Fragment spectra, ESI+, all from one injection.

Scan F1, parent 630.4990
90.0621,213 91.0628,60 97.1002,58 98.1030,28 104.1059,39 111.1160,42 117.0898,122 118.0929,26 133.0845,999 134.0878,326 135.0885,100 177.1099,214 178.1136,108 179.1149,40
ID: Fragments with one fitting formula: 133.0845 C6H13O3+, 117.0898 C6H13O2+, 97.1002 C7H13+. Formula: undetermined. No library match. RT 22.6 min.

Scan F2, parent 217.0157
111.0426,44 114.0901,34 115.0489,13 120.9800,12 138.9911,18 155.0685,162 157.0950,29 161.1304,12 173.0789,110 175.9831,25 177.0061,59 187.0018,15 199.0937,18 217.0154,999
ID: Fragments with one fitting formula: 111.0426 C6H7O2+. Formula: undetermined. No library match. RT 19.5 min.

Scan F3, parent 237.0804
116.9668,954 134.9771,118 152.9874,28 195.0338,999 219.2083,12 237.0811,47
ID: Likely calcium adduct ion: CaC8H21O3S+. RT 21.0 min.

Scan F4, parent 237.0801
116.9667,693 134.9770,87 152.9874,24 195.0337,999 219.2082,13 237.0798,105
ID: Likely calcium adduct ion: CaC8H21O3S+. RT 22.0 min.

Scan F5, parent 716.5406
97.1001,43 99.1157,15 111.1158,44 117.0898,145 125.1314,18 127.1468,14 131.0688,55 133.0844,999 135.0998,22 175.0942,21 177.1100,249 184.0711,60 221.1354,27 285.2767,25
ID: Fragments with one fitting formula: 133.0844 C6H13O3+, 131.0688 C6H11O3+, 117.0898 C6H13O2+. Ranked ion formulas (unconfirmed): C43H74NO7+ (93% of fragment height). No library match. RT 21.9 min.

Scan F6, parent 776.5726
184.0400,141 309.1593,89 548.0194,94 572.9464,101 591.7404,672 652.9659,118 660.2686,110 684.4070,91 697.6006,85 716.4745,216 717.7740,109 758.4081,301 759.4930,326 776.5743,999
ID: The ion is C42H83NO9P+. A better scan would help confirm this. Some main peaks are unassigned, so the spectrum may be mixed. RT 19.7 min.

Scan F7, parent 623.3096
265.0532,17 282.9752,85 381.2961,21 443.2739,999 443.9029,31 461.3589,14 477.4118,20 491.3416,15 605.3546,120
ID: The ion is C27H53NaO12P+. A better scan would help confirm this. RT 20.0 min.

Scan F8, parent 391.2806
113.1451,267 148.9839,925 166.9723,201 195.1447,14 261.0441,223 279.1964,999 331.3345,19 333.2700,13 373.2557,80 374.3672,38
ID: Best ion formula, uncertain: C24H39O4+. Some main peaks are unassigned, so the spectrum may be mixed. RT 22.4 min.

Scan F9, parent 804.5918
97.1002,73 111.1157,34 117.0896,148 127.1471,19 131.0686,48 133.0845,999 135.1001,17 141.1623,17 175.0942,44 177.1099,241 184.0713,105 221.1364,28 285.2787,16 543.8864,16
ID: Fragments with one fitting formula: 133.0845 C6H13O3+, 117.0896 C6H13O2+, 97.1002 C7H13+. Formula: undetermined. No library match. RT 21.5 min.

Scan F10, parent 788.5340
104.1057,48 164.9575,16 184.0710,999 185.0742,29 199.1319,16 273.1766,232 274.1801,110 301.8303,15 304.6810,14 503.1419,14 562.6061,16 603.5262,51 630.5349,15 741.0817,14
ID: Probably PS 36:2, C42H78NO10P, as [M+H]+. RT 20.0 min.
Fragment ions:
104.1057 C5H14NO+
184.0710 C5H15NO4P+

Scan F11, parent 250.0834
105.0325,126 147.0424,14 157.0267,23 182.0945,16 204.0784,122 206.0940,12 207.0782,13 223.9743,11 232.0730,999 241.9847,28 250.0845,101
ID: Tentatively 2-Cyano-3,3-diphenylacrylic acid, N#CC(C(=O)O)=C(c1ccccc1)c1ccccc1 (C16H11NO2, [M+H]+). RT 20.9 min.
Candidates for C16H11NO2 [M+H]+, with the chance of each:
2-Cyano-3,3-diphenylacrylic acid, N#CC(C(=O)O)=C(c1ccccc1)c1ccccc1: 67%
something else: 33%
Fragment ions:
105.0325 C7H5O+ loss of C9H7NO
204.0784 C15H10N+ loss of CH2O2
232.0730 C16H10NO+ loss of H2O
250.0845 C16H12NO2+ (precursor)

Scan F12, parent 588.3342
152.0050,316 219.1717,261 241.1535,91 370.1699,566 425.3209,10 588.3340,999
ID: [M+Na]+ of C33H47N3O5, probably CC(C)(C)c1cc(Cn2c(=O)[nH]c(=O)n(Cc3cc(C(C)(C)C)c(O)c(C(C)(C)C)c3)c2=O)cc(C(C)(C)C)c1O. RT 23.1 min.
Candidates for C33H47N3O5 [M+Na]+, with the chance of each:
CC(C)(C)c1cc(Cn2c(=O)[nH]c(=O)n(Cc3cc(C(C)(C)C)c(O)c(C(C)(C)C)c3)c2=O)cc(C(C)(C)C)c1O: 75%
something else: 25%
Fragment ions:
152.0050 C3H3N3NaO3+
219.1717 C15H23O+ (piece *Cc1cc(C(C)(C)C)c(O)c(C(C)(C)C)c1)
241.1535 C15H22NaO+
370.1699 C18H25N3NaO4+
588.3340 C33H47N3NaO5+ (precursor)

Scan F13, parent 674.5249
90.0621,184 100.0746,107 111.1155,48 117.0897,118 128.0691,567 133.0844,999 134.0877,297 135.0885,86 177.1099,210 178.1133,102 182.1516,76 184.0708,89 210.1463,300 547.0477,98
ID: Fragments with one fitting formula: 133.0844 C6H13O3+, 128.0691 C6H10NO2+, 117.0897 C6H13O2+, 100.0746 C5H10NO+. Formula: undetermined. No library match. RT 22.4 min.

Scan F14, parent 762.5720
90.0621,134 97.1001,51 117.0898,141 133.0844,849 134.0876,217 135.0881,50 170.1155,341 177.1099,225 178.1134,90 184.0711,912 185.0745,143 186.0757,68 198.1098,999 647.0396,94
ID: Fragments with one fitting formula: 170.1155 C9H16NO2+, 133.0844 C6H13O3+, 117.0898 C6H13O2+, 97.1001 C7H13+. Formula: undetermined. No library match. RT 21.8 min.

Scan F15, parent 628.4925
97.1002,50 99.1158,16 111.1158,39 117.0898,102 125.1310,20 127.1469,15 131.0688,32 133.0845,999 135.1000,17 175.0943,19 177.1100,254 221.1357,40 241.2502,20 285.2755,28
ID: [M+NH4]+ of C32H66O10; a weak lead is CCCCCCCCCCCCCCOCCOCCOCCOCCOCCOCCOCCOCCOCCO or something close to it. Likely class: Organooxygen compounds. RT 22.5 min.
Candidates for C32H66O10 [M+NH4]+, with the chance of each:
CCCCCCCCCCCCCCOCCOCCOCCOCCOCCOCCOCCOCCOCCO: 31%
something else: 69%
Fragment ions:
97.1002 C7H13+
117.0898 C6H13O2+
133.0845 C6H13O3+
177.1100 C8H17O4+
221.1357 C10H21O5+

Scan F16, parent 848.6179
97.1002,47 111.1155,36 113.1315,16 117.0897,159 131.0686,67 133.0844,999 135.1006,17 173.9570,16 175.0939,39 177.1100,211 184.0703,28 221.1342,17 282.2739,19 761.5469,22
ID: Fragments with one fitting formula: 133.0844 C6H13O3+, 131.0686 C6H11O3+, 117.0897 C6H13O2+. Formula: undetermined. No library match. RT 21.3 min.

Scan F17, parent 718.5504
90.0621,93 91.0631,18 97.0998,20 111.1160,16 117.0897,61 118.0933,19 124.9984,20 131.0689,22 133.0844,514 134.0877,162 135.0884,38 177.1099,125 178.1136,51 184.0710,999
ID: Fragments with one fitting formula: 133.0844 C6H13O3+, 117.0897 C6H13O2+. Formula: undetermined. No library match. RT 22.1 min.

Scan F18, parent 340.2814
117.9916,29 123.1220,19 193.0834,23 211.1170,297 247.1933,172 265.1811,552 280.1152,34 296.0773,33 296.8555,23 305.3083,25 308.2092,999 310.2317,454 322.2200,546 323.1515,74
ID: Best ion formula, uncertain: C20H38NO3+. Some main peaks are unassigned, so the spectrum may be mixed. RT 22.8 min.

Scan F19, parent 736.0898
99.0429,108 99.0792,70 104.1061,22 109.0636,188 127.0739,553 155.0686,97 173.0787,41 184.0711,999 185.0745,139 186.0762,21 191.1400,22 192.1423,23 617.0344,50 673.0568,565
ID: Fragments with one fitting formula: 155.0686 C8H11O3+, 127.0739 C7H11O2+, 109.0636 C7H9O+, 99.0792 C6H11O+, 99.0429 C5H7O2+. Formula: undetermined. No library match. RT 22.9 min.

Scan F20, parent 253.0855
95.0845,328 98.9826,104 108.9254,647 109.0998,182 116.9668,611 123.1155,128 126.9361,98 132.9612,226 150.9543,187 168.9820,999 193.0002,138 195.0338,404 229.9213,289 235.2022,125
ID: Fragments with one fitting formula: 95.0845 C7H11+. Formula: undetermined. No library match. RT 21.7 min.

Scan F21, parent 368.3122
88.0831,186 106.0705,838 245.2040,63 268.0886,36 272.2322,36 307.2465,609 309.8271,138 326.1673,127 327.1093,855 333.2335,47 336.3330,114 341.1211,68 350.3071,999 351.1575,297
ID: The ion is C22H42NO3+. A better scan would help confirm this. Some main peaks are unassigned, so the spectrum may be mixed. RT 19.7 min.

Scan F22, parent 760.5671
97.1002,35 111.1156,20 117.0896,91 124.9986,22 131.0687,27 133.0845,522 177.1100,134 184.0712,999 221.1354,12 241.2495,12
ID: Fragments with one fitting formula: 133.0845 C6H13O3+, 117.0896 C6H13O2+. Formula: undetermined. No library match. RT 21.7 min.

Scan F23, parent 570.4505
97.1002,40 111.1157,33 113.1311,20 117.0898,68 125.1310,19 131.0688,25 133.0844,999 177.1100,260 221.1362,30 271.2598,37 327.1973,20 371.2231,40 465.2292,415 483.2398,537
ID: Likely formula C29H60O9 ([M+NH4]+, ion C29H64NO9+). Likely class: Organooxygen compounds. RT 20.7 min.
Candidates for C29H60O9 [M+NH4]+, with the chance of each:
CCCCCCCCCCCCCOCCOCCOCCOCCOCCOCCOCCOCCO: 25%
CCCCCCCCCCCC(C)OCCOCCOCCOCCOCCOCCOCCOCCO: 15%
CC(C)CCCCCCCCCCOCCOCCOCCOCCOCCOCCOCCOCCO: 5%
something else: 55%
Fragment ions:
97.1002 C7H13+
117.0898 C6H13O2+
133.0844 C6H13O3+
177.1100 C8H17O4+
371.2231 C16H35O9+ loss of C13H29N

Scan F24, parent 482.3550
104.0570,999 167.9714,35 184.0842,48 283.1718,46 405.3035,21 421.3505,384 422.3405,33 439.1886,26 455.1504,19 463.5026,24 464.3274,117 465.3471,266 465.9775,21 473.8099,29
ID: The ion is C24H53NO6P+. A better scan would help confirm this. Some main peaks are unassigned, so the spectrum may be mixed. RT 22.5 min.

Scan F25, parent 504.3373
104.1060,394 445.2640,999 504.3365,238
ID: Likely formula C24H52NO6P ([M+Na]+, ion C24H52NNaO6P+). Likely class: Glycerophospholipids. RT 21.5 min.
Fragment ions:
104.1060 C5H14NO+
445.2640 C21H43NaO6P+ loss of C3H9N
504.3365 C24H52NNaO6P+ (precursor)

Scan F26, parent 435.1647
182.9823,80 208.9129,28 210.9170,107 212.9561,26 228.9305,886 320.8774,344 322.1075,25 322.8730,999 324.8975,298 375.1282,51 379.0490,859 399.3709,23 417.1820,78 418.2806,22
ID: Best ion formula, uncertain: C19H33O7P2+. A better scan would help confirm this. Some main peaks are unassigned, so the spectrum may be mixed. RT 20.5 min.

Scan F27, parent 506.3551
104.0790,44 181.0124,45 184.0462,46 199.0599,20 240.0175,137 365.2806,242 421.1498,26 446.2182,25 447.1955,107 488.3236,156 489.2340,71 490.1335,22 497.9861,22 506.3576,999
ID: The ion is C26H53NO6P+. A better scan would help confirm this. RT 22.1 min.

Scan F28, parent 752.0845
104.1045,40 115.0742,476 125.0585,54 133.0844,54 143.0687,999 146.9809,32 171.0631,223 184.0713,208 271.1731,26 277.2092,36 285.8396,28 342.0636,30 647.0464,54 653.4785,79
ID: Fragments with one fitting formula: 143.0687 C7H11O3+, 133.0844 C6H13O3+, 125.0585 C7H9O2+, 115.0742 C6H11O2+. Formula: undetermined. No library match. RT 22.8 min.

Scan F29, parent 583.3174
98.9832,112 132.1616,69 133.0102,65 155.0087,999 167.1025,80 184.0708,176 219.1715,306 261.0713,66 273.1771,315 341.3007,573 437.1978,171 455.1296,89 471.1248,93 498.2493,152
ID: Tentatively the lipid LPI 18:0 (C27H53O12P, [M+H-H2O]+). A better scan would help confirm this. RT 20.0 min.
Fragment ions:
98.9832 H4O4P+
155.0087 C3H8O5P+
184.0708 C9H12O4+•
219.1715 C15H23O+
261.0713 C7H18O8P+
341.3007 C21H41O3+

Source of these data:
Organism: Homo sapiens
MS platform: LTQ Orbitrap Velos
Material: cultured lung cells, lipid extract
Method: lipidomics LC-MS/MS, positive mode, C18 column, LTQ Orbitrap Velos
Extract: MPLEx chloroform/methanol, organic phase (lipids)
Strain: Calu-3
Treatment: pandemic H1N1 influenza virus (Cal04)
Time: 12 h
Title: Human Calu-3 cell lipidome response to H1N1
